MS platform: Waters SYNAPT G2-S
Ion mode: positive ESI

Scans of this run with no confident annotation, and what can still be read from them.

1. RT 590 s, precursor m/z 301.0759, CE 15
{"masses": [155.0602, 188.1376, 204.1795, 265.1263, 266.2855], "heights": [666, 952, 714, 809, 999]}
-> Ion formula C18H15NaOP+; adduct and structure open. Another ion of the same compound would help confirm this. The spectrum may be mixed.

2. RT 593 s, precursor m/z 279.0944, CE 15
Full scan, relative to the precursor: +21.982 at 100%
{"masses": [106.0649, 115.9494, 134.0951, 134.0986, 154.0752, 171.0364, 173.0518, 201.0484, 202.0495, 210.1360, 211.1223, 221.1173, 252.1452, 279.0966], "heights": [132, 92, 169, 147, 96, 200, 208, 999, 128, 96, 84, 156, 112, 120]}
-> [M+H]+ of C18H15OP, probably Triphenylphosphine oxide, O=P(c1ccccc1)(c1ccccc1)c1ccccc1. Much of the strong signal is not assigned to this ion.

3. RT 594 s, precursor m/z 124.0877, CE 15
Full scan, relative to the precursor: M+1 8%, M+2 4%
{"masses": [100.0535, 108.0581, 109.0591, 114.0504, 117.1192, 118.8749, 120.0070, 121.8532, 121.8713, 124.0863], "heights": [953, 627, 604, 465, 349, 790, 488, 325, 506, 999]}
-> Ion formula C6H10N3+; adduct and structure open. A better scan would help confirm this. Much of the strong signal is not assigned to this ion.

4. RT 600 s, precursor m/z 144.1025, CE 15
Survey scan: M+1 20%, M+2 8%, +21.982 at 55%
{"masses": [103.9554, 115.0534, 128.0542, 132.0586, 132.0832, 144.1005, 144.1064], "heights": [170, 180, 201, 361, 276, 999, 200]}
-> Tentative composition C7H14NO2+.

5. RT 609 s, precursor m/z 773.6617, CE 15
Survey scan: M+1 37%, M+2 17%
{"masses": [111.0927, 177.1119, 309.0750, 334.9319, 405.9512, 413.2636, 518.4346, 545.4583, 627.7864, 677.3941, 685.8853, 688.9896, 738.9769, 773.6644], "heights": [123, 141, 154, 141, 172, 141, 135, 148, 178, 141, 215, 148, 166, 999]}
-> Tentative composition C47H90NaO6+. Another ion of the same compound would help confirm this.

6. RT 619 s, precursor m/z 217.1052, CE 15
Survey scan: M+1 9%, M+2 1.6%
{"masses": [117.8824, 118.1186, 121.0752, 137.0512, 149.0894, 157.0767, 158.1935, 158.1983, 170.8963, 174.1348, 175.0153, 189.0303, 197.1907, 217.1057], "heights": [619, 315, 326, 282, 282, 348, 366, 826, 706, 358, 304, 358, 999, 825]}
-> No confident match or formula.

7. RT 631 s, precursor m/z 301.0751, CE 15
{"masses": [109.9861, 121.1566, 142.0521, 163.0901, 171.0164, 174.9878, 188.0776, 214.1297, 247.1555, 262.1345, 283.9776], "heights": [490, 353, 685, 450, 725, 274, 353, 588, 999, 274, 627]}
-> Ion formula C18H15NaOP+; adduct and structure open. Another ion of the same compound would help confirm this. Much of the strong signal is not assigned to this ion. The spectrum may be mixed.

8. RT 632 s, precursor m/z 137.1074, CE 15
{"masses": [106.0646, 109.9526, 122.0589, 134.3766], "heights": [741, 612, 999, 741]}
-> Ion C8H13N2+, likely [M+H]+ of C8H12N2; structure open. Much of the strong signal is not assigned to this ion. The spectrum may be mixed.

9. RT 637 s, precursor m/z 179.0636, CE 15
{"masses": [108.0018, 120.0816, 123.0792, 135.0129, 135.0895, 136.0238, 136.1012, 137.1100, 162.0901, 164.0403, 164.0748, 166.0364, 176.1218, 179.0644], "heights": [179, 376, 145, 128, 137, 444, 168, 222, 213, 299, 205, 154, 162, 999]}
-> Tentative composition C9H11N2S+. This spectrum alone may not be enough to confirm it. The spectrum may be mixed.

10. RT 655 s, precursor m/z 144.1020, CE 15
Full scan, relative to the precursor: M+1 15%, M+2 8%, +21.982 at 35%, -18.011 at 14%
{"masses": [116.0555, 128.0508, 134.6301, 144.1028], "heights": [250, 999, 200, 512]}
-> Tentative composition C7H14NO2+. A better scan would help confirm this. Much of the strong signal is not assigned to this ion.

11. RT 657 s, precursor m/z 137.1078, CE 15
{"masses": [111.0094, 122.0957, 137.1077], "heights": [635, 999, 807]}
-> Ion formula C8H13N2+; adduct and structure open. A better scan would help confirm this.

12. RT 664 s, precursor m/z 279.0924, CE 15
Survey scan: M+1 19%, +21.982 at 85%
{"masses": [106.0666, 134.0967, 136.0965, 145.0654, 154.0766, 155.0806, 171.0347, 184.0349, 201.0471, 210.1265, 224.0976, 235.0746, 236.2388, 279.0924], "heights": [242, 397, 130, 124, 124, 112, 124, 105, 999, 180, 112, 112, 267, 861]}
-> Tentatively Triphenylphosphine oxide, O=P(c1ccccc1)(c1ccccc1)c1ccccc1 or a related isomer (C18H15OP, [M+H]+).

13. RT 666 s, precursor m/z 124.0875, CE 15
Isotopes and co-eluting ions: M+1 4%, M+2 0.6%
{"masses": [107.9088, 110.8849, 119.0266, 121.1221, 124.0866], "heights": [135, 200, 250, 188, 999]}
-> Ion formula C6H10N3+; adduct and structure open. A better scan would help confirm this.

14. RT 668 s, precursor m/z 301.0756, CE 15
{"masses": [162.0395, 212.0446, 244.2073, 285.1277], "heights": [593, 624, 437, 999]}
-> Tentative composition C18H15NaOP+. Another ion of the same compound would help confirm this. Much of the strong signal is not assigned to this ion. The spectrum may be mixed.

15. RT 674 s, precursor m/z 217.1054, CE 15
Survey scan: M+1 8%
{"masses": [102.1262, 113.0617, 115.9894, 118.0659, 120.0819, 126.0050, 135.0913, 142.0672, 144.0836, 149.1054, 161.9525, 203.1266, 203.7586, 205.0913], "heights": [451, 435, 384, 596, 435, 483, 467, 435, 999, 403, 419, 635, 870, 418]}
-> Fragments with one fitting formula: 120.0819 C8H10N+, 118.0659 C8H8N+.

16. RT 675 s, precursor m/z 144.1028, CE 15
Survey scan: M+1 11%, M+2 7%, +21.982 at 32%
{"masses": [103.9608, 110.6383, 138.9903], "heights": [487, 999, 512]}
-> Ion formula C7H14NO2+; adduct and structure open. A better scan would help confirm this. Much of the strong signal is not assigned to this ion.

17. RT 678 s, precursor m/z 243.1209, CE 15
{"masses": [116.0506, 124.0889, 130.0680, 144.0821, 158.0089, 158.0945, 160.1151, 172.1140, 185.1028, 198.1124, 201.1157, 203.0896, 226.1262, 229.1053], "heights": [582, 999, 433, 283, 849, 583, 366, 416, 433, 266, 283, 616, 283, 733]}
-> Fragments with one fitting formula: 144.0821 C10H10N+, 116.0506 C8H6N+. The spectrum may be mixed.

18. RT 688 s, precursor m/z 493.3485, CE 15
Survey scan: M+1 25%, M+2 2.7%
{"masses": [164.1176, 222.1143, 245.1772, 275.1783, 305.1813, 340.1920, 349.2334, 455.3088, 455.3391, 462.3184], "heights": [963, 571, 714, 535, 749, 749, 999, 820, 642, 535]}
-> Tentative composition C27H50NaO6+. A better scan would help confirm this. Much of the strong signal is not assigned to this ion.

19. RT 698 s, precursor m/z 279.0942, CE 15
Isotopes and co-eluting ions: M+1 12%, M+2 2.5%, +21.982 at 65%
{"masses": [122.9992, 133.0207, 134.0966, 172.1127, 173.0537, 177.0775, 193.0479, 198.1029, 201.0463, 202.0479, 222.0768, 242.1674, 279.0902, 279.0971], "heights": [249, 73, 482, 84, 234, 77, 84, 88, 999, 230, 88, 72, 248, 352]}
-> [M+H]+ of C18H15OP, probably Triphenylphosphine oxide, O=P(c1ccccc1)(c1ccccc1)c1ccccc1. Likely class: Benzene and substituted derivatives.
Annotated peaks: 122.9992: C6H4OP+ | 201.0463: C12H10OP+ from *P(=O)(c1ccccc1)c1ccccc1
Ranked candidates for C18H15OP [M+H]+: Triphenylphosphine oxide, O=P(c1ccccc1)(c1ccccc1)c1ccccc1 0.71 | something else 0.29

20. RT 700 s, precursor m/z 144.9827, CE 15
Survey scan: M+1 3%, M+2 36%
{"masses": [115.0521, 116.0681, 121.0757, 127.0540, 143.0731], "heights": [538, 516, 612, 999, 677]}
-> Tentative composition C5H2N2NaS+. Much of the strong signal is not assigned to this ion.

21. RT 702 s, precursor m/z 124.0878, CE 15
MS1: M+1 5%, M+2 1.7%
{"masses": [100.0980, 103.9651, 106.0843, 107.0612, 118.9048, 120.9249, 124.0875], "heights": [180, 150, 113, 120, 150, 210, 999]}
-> Ion formula C6H10N3+; adduct and structure open. A better scan would help confirm this.

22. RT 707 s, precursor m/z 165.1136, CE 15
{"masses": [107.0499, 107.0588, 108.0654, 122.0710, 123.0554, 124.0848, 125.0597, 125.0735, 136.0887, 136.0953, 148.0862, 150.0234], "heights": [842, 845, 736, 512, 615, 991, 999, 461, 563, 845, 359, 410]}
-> Tentative composition C8H13N4+. Much of the strong signal is not assigned to this ion. The spectrum may be mixed.

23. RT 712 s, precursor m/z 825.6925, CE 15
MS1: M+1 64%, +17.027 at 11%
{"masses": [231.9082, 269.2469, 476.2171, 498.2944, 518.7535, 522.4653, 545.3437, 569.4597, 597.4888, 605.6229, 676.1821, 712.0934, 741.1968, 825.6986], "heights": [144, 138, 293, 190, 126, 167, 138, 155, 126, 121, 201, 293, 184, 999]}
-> Ion formula C51H94NaO6+; adduct and structure open. Another ion of the same compound would help confirm this.

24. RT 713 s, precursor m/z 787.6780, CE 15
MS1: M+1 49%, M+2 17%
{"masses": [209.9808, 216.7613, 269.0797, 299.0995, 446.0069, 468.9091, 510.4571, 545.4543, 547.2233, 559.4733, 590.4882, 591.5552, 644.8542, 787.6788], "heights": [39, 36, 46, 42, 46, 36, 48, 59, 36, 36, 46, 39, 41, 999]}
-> Tentative composition C48H92NaO6+. Another ion of the same compound would help confirm this.

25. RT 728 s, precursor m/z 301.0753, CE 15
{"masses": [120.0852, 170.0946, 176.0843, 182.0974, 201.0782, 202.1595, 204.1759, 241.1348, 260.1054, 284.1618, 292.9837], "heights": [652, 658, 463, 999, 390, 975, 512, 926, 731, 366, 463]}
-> Ion formula C18H15NaOP+; adduct and structure open. Another ion of the same compound would help confirm this. Much of the strong signal is not assigned to this ion. The spectrum may be mixed.

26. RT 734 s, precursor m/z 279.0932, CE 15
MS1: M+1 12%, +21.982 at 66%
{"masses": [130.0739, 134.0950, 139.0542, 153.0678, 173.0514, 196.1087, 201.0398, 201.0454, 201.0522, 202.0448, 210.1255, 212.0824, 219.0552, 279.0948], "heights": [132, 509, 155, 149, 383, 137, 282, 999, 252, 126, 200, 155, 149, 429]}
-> [M+H]+ of C18H15OP, probably Triphenylphosphine oxide, O=P(c1ccccc1)(c1ccccc1)c1ccccc1. Much of the strong signal is not assigned to this ion.

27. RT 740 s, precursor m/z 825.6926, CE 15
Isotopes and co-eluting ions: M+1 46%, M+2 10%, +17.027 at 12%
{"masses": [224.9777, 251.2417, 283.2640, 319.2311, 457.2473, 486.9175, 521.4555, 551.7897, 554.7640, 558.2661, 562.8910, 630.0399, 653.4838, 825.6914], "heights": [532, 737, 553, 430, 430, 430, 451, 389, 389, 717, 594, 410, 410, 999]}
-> Tentative composition C51H94NaO6+. Another ion of the same compound would help confirm this.

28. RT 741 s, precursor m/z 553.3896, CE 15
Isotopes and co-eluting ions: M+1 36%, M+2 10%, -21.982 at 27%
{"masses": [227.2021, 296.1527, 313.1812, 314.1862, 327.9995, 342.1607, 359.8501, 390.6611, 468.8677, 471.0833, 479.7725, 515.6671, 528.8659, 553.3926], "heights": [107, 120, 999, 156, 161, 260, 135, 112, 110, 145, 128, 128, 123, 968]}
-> Tentative composition C30H58NaO5S+. A better scan would help confirm this.

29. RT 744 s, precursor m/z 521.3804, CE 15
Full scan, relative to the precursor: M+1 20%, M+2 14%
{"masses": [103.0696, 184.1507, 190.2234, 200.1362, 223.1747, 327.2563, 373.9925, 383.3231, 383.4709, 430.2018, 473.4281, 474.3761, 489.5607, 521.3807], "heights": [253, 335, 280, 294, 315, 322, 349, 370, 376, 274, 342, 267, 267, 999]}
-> Tentative composition C29H54NaO6+. A better scan would help confirm this. Much of the strong signal is not assigned to this ion.
